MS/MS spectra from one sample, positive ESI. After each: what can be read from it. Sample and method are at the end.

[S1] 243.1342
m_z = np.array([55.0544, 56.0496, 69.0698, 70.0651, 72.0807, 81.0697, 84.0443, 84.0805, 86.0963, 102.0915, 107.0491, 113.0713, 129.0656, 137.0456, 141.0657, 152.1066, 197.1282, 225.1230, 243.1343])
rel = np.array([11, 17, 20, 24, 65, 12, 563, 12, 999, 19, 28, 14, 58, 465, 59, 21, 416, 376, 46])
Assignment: Ion C11H19N2O4+, likely [M+H]+ of C11H18N2O4; structure open. RT = 218 s.
Peak assignments: m/z 243.1343 precursor; m/z 225.1230 C11H17N2O3+; m/z 197.1282 C10H17N2O2+; m/z 141.0657 C6H9N2O2+; m/z 129.0656 C5H9N2O2+; m/z 86.0963 C5H12N+; m/z 84.0443 C4H6NO+; m/z 72.0807 C4H10N+
Ranked candidates for C11H18N2O4 [M+H]+: 4% 3-(5-butan-2-yl-3,6-dioxopiperazin-2-yl)propanoic acid, CCC(C)C1NC(=O)C(CCC(=O)O)NC1=O; 4% PyroglutamylIsoleucine, CCC(C)C(NC(=O)C1CCC(=O)N1)C(=O)O; 4% Pyroglutamylleucine, CC(C)CC(NC(=O)C1CCC(=O)N1)C(=O)O; 88% other

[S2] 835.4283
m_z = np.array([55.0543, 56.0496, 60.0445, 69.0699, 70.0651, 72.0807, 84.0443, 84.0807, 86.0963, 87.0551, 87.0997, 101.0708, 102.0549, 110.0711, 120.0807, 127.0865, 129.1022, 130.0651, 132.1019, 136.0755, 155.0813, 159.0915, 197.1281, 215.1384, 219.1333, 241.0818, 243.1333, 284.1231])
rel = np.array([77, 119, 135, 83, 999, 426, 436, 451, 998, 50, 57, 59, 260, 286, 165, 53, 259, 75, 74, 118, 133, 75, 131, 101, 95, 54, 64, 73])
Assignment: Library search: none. Formula: undetermined. Low-mass fragments fit 159.0915 C10H11N2+, 155.0813 C7H11N2O2+, 136.0755 C8H10NO+, 132.1019 C6H14NO2+, 130.0651 C9H8N+, 129.1022 C6H13N2O+, 127.0865 C6H11N2O+, 120.0807 C8H10N+, 110.0711 C5H8N3+, 102.0549 C4H8NO2+, 101.0708 C4H9N2O+, 87.0551 C3H7N2O+, 86.0963 C5H12N+, 84.0807 C5H10N+, 84.0443 C4H6NO+, 72.0807 C4H10N+, 70.0651 C4H8N+, 69.0699 C5H9+, 60.0445 C2H6NO+, 56.0496 C3H6N+, 55.0543 C4H7+. RT = 295 s

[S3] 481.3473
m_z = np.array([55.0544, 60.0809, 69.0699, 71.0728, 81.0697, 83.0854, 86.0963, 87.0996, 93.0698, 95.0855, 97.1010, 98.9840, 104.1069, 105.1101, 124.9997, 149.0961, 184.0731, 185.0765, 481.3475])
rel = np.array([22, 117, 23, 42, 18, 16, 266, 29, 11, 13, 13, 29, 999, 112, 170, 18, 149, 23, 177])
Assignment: Probably LPC O-16:1, C24H50NO6P, as [M+H]+. The selected precursor is its M+1 isotope peak. RT = 439 s

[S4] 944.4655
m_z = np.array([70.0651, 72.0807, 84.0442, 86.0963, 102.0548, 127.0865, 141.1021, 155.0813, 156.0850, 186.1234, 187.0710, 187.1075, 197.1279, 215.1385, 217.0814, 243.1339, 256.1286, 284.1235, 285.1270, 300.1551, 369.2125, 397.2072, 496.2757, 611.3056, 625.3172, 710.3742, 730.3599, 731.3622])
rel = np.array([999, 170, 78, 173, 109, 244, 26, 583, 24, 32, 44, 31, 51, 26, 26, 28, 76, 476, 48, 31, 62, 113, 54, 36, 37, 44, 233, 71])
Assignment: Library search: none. Formula: undetermined. Low-mass fragments fit 155.0813 C7H11N2O2+, 127.0865 C6H11N2O+, 102.0548 C4H8NO2+, 86.0963 C5H12N+, 84.0442 C4H6NO+, 72.0807 C4H10N+, 70.0651 C4H8N+. RT = 232 s

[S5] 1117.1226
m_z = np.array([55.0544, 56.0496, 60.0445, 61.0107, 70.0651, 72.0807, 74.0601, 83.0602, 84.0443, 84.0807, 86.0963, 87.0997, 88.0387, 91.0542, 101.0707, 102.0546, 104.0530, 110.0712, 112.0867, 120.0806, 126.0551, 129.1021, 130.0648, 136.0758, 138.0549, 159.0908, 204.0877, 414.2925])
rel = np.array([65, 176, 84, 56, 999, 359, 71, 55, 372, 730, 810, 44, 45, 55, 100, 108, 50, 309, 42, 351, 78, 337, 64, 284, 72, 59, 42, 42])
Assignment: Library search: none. Formula: undetermined. Low-mass fragments fit 138.0549 C7H8NO2+, 136.0758 C8H10NO+, 130.0648 C9H8N+, 129.1021 C6H13N2O+, 126.0551 C6H8NO2+, 120.0806 C8H10N+, 110.0712 C5H8N3+, 102.0546 C4H8NO2+, 101.0707 C4H9N2O+, 91.0542 C7H7+, 86.0963 C5H12N+, 84.0807 C5H10N+, 84.0443 C4H6NO+, 83.0602 C4H7N2+, 74.0601 C3H8NO+, 72.0807 C4H10N+, 70.0651 C4H8N+, 60.0445 C2H6NO+, 56.0496 C3H6N+, 55.0544 C4H7+. RT = 310 s

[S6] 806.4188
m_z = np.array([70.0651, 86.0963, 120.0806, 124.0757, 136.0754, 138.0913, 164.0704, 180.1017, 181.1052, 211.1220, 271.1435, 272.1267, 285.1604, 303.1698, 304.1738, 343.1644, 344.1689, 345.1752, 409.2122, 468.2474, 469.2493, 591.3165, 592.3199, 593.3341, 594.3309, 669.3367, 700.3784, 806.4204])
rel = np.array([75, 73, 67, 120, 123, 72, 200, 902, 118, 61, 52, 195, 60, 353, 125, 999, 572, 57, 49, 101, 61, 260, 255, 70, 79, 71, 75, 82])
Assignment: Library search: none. Formula: undetermined. Low-mass fragments fit 138.0913 C8H12NO+, 136.0754 C8H10NO+, 124.0757 C7H10NO+, 120.0806 C8H10N+, 86.0963 C5H12N+, 70.0651 C4H8N+. RT = 327 s

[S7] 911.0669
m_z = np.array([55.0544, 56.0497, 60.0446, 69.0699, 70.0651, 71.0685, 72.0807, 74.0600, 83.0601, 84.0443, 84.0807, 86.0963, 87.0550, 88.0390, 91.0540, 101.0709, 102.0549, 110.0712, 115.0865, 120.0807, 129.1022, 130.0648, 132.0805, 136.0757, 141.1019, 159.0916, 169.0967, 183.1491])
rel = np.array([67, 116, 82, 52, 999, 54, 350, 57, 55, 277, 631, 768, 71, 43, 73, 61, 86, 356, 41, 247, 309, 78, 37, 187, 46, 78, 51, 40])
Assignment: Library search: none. Formula: undetermined. Low-mass fragments fit 169.0967 C8H13N2O2+, 159.0916 C10H11N2+, 136.0757 C8H10NO+, 130.0648 C9H8N+, 129.1022 C6H13N2O+, 120.0807 C8H10N+, 110.0712 C5H8N3+, 102.0549 C4H8NO2+, 101.0709 C4H9N2O+, 91.0540 C7H7+, 87.0550 C3H7N2O+, 86.0963 C5H12N+, 84.0807 C5H10N+, 84.0443 C4H6NO+, 83.0601 C4H7N2+, 74.0600 C3H8NO+, 72.0807 C4H10N+, 70.0651 C4H8N+, 69.0699 C5H9+, 60.0446 C2H6NO+, 56.0497 C3H6N+, 55.0544 C4H7+. RT = 300 s

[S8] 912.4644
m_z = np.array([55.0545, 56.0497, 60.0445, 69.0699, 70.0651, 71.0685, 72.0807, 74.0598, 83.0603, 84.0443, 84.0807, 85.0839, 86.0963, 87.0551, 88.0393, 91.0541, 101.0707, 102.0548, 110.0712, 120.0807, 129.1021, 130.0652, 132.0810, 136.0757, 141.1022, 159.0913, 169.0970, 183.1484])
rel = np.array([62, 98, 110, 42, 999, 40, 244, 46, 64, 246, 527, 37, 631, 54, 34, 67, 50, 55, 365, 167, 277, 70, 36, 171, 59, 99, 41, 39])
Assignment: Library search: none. Formula: undetermined. Low-mass fragments fit 159.0913 C10H11N2+, 141.1022 C7H13N2O+, 136.0757 C8H10NO+, 130.0652 C9H8N+, 129.1021 C6H13N2O+, 120.0807 C8H10N+, 110.0712 C5H8N3+, 102.0548 C4H8NO2+, 91.0541 C7H7+, 87.0551 C3H7N2O+, 86.0963 C5H12N+, 84.0807 C5H10N+, 84.0443 C4H6NO+, 83.0603 C4H7N2+, 72.0807 C4H10N+, 70.0651 C4H8N+, 60.0445 C2H6NO+, 56.0497 C3H6N+, 55.0545 C4H7+. RT = 302 s

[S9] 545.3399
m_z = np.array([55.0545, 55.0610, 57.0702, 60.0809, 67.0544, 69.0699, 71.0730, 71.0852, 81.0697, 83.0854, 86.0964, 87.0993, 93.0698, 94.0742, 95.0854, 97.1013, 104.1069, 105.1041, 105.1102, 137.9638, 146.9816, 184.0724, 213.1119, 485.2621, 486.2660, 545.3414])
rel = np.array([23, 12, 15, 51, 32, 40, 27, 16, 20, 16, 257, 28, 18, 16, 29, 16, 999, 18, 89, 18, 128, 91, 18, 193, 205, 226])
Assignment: Ion formula probably C26H52NNaO7P+. The selected precursor is its M+1 isotope peak. RT = 464 s

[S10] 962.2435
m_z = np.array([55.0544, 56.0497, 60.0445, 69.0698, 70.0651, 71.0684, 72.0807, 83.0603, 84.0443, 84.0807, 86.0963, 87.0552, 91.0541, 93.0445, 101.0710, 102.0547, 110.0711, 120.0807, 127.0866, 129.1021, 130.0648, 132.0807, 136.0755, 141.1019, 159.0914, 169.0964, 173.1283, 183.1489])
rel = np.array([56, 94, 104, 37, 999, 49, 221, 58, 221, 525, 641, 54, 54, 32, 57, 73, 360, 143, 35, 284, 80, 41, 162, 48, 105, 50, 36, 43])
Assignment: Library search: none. Formula: undetermined. Low-mass fragments fit 159.0914 C10H11N2+, 136.0755 C8H10NO+, 130.0648 C9H8N+, 129.1021 C6H13N2O+, 120.0807 C8H10N+, 110.0711 C5H8N3+, 102.0547 C4H8NO2+, 101.0710 C4H9N2O+, 91.0541 C7H7+, 87.0552 C3H7N2O+, 86.0963 C5H12N+, 84.0807 C5H10N+, 84.0443 C4H6NO+, 83.0603 C4H7N2+, 72.0807 C4H10N+, 70.0651 C4H8N+, 60.0445 C2H6NO+, 56.0497 C3H6N+, 55.0544 C4H7+. RT = 302 s

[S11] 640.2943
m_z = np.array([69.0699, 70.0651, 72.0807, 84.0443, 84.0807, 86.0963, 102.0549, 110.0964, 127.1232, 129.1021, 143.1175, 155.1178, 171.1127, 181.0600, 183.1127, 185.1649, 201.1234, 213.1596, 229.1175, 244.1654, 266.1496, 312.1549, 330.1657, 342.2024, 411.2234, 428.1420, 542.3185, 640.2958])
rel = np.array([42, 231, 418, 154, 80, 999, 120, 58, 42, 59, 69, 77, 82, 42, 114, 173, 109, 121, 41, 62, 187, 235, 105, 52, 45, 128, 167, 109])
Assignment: Ion C25H47N5O12P+, likely [M+H]+ of C25H46N5O12P; structure open. RT = 236 s.
Peak assignments: m/z 640.2958 precursor; m/z 542.3185 C25H44N5O8+; m/z 428.1420 C14H27N3O10P+; m/z 330.1657 C14H24N3O6+; m/z 312.1549 C14H22N3O5+; m/z 266.1496 C13H20N3O3+; m/z 244.1654 C11H22N3O3+; m/z 229.1175 C10H17N2O4+; m/z 213.1596 C11H21N2O2+; m/z 201.1234 C9H17N2O3+; m/z 185.1649 C10H21N2O+; m/z 183.1127 C9H15N2O2+; m/z 181.0600 C8H9N2O3+; m/z 171.1127 C8H15N2O2+; m/z 155.1178 C8H15N2O+; m/z 143.1175 C7H15N2O+; m/z 129.1021 C6H13N2O+; m/z 127.1232 C7H15N2+; m/z 110.0964 C7H12N+; m/z 102.0549 C4H8NO2+; m/z 86.0963 C5H12N+; m/z 84.0807 C5H10N+; m/z 84.0443 C4H6NO+; m/z 72.0807 C4H10N+; m/z 70.0651 C4H8N+; m/z 69.0699 C5H9+

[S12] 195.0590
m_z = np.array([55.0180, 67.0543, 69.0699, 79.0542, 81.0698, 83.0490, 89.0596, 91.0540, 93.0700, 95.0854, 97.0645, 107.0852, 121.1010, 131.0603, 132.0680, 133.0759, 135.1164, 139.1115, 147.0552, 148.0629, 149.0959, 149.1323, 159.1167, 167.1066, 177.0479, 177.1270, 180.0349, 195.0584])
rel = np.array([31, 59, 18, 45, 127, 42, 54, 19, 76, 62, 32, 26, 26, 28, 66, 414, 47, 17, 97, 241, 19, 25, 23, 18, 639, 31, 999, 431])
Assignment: Ion C9H11N2OS+, likely [M+H]+ of C9H10N2OS; structure open. RT = 260 s.
Peak assignments: m/z 195.0584 precursor; m/z 180.0349 C8H8N2OS+•; m/z 177.0479 C9H9N2S+; m/z 148.0629 C8H8N2O+•; m/z 147.0552 C8H7N2O+; m/z 133.0759 C8H9N2+; m/z 95.0854 C7H11+; m/z 93.0700 C7H9+; m/z 83.0490 C5H7O+; m/z 81.0698 C6H9+; m/z 79.0542 C6H7+; m/z 67.0543 C5H7+

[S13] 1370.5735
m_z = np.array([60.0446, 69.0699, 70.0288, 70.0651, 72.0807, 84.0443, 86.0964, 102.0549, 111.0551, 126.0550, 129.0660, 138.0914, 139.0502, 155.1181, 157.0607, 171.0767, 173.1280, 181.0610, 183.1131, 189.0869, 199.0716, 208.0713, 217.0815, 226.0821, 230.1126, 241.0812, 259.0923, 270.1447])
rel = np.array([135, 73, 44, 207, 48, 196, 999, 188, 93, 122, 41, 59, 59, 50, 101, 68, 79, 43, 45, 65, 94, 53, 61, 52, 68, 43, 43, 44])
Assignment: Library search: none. Formula: undetermined. Low-mass fragments fit 173.1280 C8H17N2O2+, 171.0767 C7H11N2O3+, 157.0607 C6H9N2O3+, 139.0502 C6H7N2O2+, 138.0914 C8H12NO+, 126.0550 C6H8NO2+, 111.0551 C5H7N2O+, 102.0549 C4H8NO2+, 86.0964 C5H12N+, 84.0443 C4H6NO+, 70.0651 C4H8N+, 69.0699 C5H9+, 60.0446 C2H6NO+. RT = 237 s

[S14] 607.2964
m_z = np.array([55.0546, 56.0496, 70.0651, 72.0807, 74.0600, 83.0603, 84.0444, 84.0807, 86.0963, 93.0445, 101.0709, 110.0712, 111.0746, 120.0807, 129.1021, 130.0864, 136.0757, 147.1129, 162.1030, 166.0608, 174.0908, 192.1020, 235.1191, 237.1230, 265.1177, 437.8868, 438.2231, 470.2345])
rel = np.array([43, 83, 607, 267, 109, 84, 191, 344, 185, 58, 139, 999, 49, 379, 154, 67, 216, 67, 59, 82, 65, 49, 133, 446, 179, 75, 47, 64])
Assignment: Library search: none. Formula: undetermined. Low-mass fragments fit 147.1129 C6H15N2O2+, 136.0757 C8H10NO+, 130.0864 C6H12NO2+, 129.1021 C6H13N2O+, 120.0807 C8H10N+, 110.0712 C5H8N3+, 101.0709 C4H9N2O+, 93.0445 C5H5N2+, 86.0963 C5H12N+, 84.0807 C5H10N+, 84.0444 C4H6NO+, 83.0603 C4H7N2+, 74.0600 C3H8NO+, 72.0807 C4H10N+, 70.0651 C4H8N+, 56.0496 C3H6N+. RT = 232 s

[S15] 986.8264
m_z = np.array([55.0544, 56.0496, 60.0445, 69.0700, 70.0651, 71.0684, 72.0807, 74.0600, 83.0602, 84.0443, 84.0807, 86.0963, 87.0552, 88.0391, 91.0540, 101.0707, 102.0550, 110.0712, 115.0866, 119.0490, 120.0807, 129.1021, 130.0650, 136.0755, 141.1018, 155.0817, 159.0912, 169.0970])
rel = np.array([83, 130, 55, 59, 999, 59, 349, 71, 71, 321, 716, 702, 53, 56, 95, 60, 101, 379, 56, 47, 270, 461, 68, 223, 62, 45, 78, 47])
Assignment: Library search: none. Formula: undetermined. Low-mass fragments fit 159.0912 C10H11N2+, 141.1018 C7H13N2O+, 136.0755 C8H10NO+, 130.0650 C9H8N+, 129.1021 C6H13N2O+, 120.0807 C8H10N+, 115.0866 C5H11N2O+, 110.0712 C5H8N3+, 102.0550 C4H8NO2+, 101.0707 C4H9N2O+, 91.0540 C7H7+, 88.0391 C3H6NO2+, 87.0552 C3H7N2O+, 86.0963 C5H12N+, 84.0807 C5H10N+, 84.0443 C4H6NO+, 83.0602 C4H7N2+, 74.0600 C3H8NO+, 72.0807 C4H10N+, 70.0651 C4H8N+, 69.0700 C5H9+, 60.0445 C2H6NO+, 56.0496 C3H6N+, 55.0544 C4H7+. RT = 301 s

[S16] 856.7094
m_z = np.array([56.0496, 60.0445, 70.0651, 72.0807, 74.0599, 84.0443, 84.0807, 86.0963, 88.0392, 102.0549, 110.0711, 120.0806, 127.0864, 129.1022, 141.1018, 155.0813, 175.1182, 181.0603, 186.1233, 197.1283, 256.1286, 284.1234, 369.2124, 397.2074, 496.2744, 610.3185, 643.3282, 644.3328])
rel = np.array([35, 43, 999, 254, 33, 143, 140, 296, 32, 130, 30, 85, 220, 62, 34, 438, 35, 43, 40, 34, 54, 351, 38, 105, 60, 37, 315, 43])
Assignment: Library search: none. Formula: undetermined. Low-mass fragments fit 155.0813 C7H11N2O2+, 129.1022 C6H13N2O+, 127.0864 C6H11N2O+, 120.0806 C8H10N+, 102.0549 C4H8NO2+, 86.0963 C5H12N+, 84.0807 C5H10N+, 84.0443 C4H6NO+, 72.0807 C4H10N+, 70.0651 C4H8N+. RT = 240 s

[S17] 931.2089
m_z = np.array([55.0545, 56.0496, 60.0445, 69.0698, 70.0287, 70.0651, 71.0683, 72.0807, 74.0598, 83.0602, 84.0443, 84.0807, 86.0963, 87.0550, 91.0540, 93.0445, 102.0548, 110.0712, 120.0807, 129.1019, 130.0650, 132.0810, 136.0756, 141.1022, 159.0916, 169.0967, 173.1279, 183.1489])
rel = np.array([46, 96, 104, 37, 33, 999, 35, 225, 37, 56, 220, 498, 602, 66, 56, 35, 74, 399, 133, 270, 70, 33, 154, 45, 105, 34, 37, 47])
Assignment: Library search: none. Formula: undetermined. Low-mass fragments fit 159.0916 C10H11N2+, 136.0756 C8H10NO+, 130.0650 C9H8N+, 129.1019 C6H13N2O+, 120.0807 C8H10N+, 110.0712 C5H8N3+, 102.0548 C4H8NO2+, 91.0540 C7H7+, 87.0550 C3H7N2O+, 86.0963 C5H12N+, 84.0807 C5H10N+, 84.0443 C4H6NO+, 83.0602 C4H7N2+, 72.0807 C4H10N+, 70.0651 C4H8N+, 60.0445 C2H6NO+, 56.0496 C3H6N+. RT = 298 s

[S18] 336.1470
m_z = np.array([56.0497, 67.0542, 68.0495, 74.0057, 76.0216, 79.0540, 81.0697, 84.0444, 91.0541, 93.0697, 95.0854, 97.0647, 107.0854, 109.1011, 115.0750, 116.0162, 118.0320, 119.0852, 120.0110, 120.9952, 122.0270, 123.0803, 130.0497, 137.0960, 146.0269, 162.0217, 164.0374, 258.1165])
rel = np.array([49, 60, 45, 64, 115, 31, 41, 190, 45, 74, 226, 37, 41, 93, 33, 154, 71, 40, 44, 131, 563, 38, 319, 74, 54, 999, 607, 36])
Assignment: Ion C14H26NO6S+, likely [M+H]+ of C14H25NO6S; structure open. RT = 285 s.
Peak assignments: m/z 164.0374 C5H10NO3S+; m/z 162.0217 C5H8NO3S+; m/z 146.0269 C5H8NO2S+; m/z 137.0960 C9H13O+; m/z 130.0497 C5H8NO3+; m/z 122.0270 C3H8NO2S+; m/z 120.9952 C3H5O3S+; m/z 120.0110 C3H6NO2S+; m/z 119.0852 C9H11+; m/z 118.0320 C4H8NOS+; m/z 116.0162 C4H6NOS+; m/z 109.1011 C8H13+; m/z 107.0854 C8H11+; m/z 95.0854 C7H11+; m/z 93.0697 C7H9+; m/z 91.0541 C7H7+; m/z 84.0444 C4H6NO+; m/z 81.0697 C6H9+; m/z 76.0216 C2H6NS+; m/z 74.0057 C2H4NS+; m/z 68.0495 C4H6N+; m/z 67.0542 C5H7+; m/z 56.0497 C3H6N+
Ranked candidates for C14H25NO6S [M+H]+: 29% CCCCCC(O)C(CC(=O)O)SCC(NC(C)=O)C(=O)O; 71% other

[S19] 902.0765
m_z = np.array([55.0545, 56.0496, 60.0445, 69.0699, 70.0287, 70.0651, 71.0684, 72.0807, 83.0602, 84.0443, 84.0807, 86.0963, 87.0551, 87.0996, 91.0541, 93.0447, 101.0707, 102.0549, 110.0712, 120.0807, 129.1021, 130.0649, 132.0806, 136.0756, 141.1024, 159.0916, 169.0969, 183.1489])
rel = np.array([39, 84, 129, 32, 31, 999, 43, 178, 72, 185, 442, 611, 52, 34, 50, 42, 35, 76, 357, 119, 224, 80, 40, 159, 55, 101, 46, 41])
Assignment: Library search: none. Formula: undetermined. Low-mass fragments fit 159.0916 C10H11N2+, 141.1024 C7H13N2O+, 136.0756 C8H10NO+, 130.0649 C9H8N+, 129.1021 C6H13N2O+, 120.0807 C8H10N+, 110.0712 C5H8N3+, 102.0549 C4H8NO2+, 87.0551 C3H7N2O+, 86.0963 C5H12N+, 84.0807 C5H10N+, 84.0443 C4H6NO+, 83.0602 C4H7N2+, 72.0807 C4H10N+, 70.0651 C4H8N+, 60.0445 C2H6NO+, 56.0496 C3H6N+. RT = 293 s

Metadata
Sample origin: Mus musculus
Instrument: Q Exactive
Study: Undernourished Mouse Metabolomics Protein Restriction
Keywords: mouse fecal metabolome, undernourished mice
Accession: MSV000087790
